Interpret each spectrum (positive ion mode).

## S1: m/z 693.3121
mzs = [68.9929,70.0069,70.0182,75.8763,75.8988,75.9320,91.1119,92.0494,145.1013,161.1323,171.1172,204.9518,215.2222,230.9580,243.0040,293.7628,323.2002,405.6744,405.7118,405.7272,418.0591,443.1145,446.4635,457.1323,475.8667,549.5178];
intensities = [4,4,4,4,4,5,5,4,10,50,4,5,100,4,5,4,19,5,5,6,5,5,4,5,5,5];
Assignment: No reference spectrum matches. No confident formula. Small ions: 161.1323 C12H17+, 145.1013 C11H13+. RT 565 s.

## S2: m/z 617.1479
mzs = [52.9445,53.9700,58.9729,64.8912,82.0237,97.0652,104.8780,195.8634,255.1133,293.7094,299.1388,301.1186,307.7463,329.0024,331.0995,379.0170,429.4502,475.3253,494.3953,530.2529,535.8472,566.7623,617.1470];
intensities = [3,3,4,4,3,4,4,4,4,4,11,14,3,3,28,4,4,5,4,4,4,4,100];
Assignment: [M+Na]+ of C27H30O15; a weak lead is kaempferol-3-O-rutinoside, CC1OC(OCC2OC(Oc3c(-c4ccc(O)cc4)oc4cc(O)cc(O)c4c3=O)C(O)C(O)C2O)C(O)C(O)C1O or something close to it. RT 557 s.

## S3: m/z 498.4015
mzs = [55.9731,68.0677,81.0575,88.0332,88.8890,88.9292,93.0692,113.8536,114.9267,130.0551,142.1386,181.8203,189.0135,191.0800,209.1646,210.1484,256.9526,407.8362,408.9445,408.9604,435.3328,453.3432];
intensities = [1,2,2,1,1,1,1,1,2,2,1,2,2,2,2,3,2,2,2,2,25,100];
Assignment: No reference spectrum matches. No confident formula. Neutral losses: C2H7N to 453.3432. RT 564 s.

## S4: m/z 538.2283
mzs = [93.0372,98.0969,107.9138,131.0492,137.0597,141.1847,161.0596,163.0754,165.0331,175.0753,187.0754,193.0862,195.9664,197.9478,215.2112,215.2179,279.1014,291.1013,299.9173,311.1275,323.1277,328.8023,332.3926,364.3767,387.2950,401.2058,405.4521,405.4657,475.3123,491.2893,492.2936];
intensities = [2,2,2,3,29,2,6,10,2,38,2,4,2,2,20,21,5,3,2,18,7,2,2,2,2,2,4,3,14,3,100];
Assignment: Ion C26H36NO11+, likely [M+NH4]+ of C26H32O11; structure open. Some main peaks are unassigned, so the spectrum may be mixed. RT 556 s.

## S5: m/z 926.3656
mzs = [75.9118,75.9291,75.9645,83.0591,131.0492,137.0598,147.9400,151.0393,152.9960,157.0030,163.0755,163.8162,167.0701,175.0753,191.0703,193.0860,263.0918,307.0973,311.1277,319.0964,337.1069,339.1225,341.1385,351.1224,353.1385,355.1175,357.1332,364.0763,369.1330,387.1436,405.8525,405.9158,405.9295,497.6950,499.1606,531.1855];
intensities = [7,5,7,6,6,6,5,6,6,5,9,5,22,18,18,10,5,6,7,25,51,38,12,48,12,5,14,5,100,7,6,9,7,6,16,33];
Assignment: Ion C43H60NO21+, likely [M+NH4]+ of C43H56O21; structure open. RT 563 s.
Annotated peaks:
131.0492 C9H7O+
137.0598 C8H9O2+
151.0393 C8H7O3+
163.0755 C10H11O2+
167.0701 C9H11O3+
175.0753 C11H11O2+
191.0703 C11H11O3+
193.0860 C11H13O3+
263.0918 C14H15O5+
307.0973 C19H15O4+
311.1277 C19H19O4+
319.0964 C20H15O4+
337.1069 C20H17O5+
339.1225 C20H19O5+
341.1385 C20H21O5+
351.1224 C21H19O5+
353.1385 C21H21O5+
355.1175 C20H19O6+
357.1332 C20H21O6+
369.1330 C21H21O6+
387.1436 C21H23O7+
499.1606 C26H27O10+
531.1855 C27H31O11+

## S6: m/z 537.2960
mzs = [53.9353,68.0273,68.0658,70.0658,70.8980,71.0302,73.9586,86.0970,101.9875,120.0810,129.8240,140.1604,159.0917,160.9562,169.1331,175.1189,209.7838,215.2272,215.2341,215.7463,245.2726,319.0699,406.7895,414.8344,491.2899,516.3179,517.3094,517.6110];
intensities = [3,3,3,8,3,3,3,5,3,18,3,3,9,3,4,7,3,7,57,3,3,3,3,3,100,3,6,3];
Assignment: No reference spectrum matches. No confident formula. Neutral losses: CH2O2 to 491.2899. Small ions: 159.0917 C10H11N2+, 120.0810 C8H10N+, 86.0970 C5H12N+, 70.0658 C4H8N+. Commonly read as 120.0810 (phenylalanine immonium), though other structures fit. RT 561 s.

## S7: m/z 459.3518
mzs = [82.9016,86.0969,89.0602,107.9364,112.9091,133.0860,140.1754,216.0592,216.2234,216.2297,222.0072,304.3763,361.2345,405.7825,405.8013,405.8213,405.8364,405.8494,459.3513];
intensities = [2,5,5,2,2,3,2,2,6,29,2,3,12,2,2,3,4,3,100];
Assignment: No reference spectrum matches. No confident formula. Small ions: 133.0860 C6H13O3+, 89.0602 C4H9O2+, 86.0969 C5H12N+. Commonly read as 89.0602 (polyethylene glycol unit), 86.0969 (leucine or isoleucine immonium), though other structures fit. RT 563 s.

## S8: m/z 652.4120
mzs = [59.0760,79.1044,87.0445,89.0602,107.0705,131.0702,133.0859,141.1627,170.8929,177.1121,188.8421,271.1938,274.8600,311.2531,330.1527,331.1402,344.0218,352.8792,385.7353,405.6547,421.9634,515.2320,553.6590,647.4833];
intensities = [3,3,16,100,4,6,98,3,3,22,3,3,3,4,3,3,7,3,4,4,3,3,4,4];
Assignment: Likely HO-PEG14-OH, OCCOCCOCCOCCOCCOCCOCCOCCOCCOCCOCCOCCOCCOCCO (C28H58O15, [M+NH4]+). Likely class: Organooxygen compounds. RT 565 s.
Annotated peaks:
87.0445 C4H7O2+
89.0602 C4H9O2+ from *CCOCCO
107.0705 C4H11O3+ from *OCCOCCO
131.0702 C6H11O3+
133.0859 C6H13O3+ from *CCOCCOCCO
177.1121 C8H17O4+ from *CCOCCOCCOCCO
Candidates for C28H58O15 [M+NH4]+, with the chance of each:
84% HO-PEG14-OH, OCCOCCOCCOCCOCCOCCOCCOCCOCCOCCOCCOCCOCCOCCO
16% other

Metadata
Sample origin: Euploea core
Acquired on: Q Exactive
Study design: Untargeted metabolomics of a gut segment (midgut, MG1) from the butterfly Euploea core.
Dataset: Euploeacore ECMG1gutsegment untargeted mzxml
Repository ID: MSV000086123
